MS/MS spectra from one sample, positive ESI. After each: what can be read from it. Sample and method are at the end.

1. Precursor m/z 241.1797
57.070 [1.00][C4H9+] 69.070 [0.20][C5H9+] 71.013 [0.23][C3H3O2+] 71.086 [0.32][C5H11+] 81.070 [0.26][C6H9+] 95.086 [0.34][C7H11+] 107.085 [0.21][C8H11+] 159.970 [0.25] 175.153 [0.19] 241.180 [0.22][precursor]
Assignment: Tentative composition C14H25O3+. (p = 0.85). Elutes at 144 s.

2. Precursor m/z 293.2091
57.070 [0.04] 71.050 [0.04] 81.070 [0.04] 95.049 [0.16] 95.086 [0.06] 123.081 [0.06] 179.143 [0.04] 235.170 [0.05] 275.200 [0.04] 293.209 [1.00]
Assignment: Tentative formulas, best first: C16H30NaO3+ (score 0.12, explains 91%). Mass differences fit H2O to 275.200. Elutes at 145 s.

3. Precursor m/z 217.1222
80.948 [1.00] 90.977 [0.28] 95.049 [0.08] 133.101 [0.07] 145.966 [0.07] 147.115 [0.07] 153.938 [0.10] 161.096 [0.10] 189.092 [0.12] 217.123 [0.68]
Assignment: The ion is C14H17O2+. Another ion of the same compound would help confirm this. Much of the strong signal is not assigned to this ion. Elutes at 147 s.

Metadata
Instrument: Q Exactive
Run type: blank
Study: ONR Primary - Rat - fecal
Repository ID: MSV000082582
